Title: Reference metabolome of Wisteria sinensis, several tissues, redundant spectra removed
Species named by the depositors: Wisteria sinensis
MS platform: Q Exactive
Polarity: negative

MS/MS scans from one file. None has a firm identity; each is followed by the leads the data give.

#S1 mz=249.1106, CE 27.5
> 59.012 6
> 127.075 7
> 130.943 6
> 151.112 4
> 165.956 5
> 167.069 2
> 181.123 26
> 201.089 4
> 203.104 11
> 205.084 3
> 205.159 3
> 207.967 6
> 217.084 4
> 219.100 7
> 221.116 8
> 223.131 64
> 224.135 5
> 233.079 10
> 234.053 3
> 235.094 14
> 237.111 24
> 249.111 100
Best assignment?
Mass differences fit CO to 221.116, CH2O to 219.100, CH2O2 to 203.104. Formula: undetermined. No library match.

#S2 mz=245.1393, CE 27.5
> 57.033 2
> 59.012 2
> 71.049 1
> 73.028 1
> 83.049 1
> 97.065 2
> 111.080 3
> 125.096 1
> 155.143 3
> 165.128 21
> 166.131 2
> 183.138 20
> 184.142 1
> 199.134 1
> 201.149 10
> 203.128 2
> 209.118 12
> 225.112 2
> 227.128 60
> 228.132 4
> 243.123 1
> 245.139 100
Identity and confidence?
Ion formula probably C12H21O5-. The call may need more than this one scan. (p = 0.75).
Ranked candidates for C12H22O5 [M-H]-: 3-hydroxydodecanedioic acid, O=C(O)CCCCCCCCC(O)CC(=O)O: 47% | none of these: 53%
Peak formulas, by exact mass: 155.143 C10H19O- (loss of C2H2O4) | 209.118 C12H17O3- (loss of 2 H2O) | 227.128 C12H19O4- (loss of H2O) | 245.139 C12H21O5- (precursor)

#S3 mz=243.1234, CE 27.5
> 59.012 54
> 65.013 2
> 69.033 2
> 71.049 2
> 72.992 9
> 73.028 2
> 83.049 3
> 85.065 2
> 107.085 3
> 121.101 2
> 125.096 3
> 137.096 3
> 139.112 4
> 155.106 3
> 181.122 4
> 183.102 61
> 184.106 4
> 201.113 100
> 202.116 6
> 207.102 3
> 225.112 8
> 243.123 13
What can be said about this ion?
Mass differences fit C2H2O to 201.113, C2H4O2 to 183.102. Formula: undetermined. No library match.

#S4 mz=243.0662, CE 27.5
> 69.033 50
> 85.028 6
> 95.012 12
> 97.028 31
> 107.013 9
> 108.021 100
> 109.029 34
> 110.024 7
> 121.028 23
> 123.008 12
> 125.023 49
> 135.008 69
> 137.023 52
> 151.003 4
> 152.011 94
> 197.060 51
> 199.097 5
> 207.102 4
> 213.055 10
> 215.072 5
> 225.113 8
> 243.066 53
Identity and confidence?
Mass differences fit CH2O2 to 197.060. Small ions: 108.021 C4H2N3O-. Formula: undetermined. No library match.

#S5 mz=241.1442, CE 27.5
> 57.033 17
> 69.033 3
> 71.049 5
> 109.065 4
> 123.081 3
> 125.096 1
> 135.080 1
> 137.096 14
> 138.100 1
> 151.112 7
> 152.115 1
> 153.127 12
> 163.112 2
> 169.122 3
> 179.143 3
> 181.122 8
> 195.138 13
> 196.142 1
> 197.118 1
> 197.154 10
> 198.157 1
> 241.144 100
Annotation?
The ion is C13H21O4-.

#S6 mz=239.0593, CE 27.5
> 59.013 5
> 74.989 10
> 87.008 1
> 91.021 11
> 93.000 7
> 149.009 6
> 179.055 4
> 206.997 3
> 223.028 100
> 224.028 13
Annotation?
Candidate ion formulas, none certain: C8H15O6S- (score 0.17, explains 31%). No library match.

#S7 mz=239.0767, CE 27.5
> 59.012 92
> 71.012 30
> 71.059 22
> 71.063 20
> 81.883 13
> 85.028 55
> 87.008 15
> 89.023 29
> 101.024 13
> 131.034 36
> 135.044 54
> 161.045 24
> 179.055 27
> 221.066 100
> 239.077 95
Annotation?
Mass differences fit H2O to 221.066, C2H4O2 to 179.055, C6H12O6 to 59.012. Formula: undetermined. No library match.

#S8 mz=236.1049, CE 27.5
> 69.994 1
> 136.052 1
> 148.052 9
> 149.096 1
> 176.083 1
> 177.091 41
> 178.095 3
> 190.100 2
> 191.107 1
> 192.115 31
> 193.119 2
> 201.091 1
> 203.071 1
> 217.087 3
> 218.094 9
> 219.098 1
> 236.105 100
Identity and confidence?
Mass differences fit H2O to 218.094, CO2 to 192.115. Formula: undetermined. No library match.
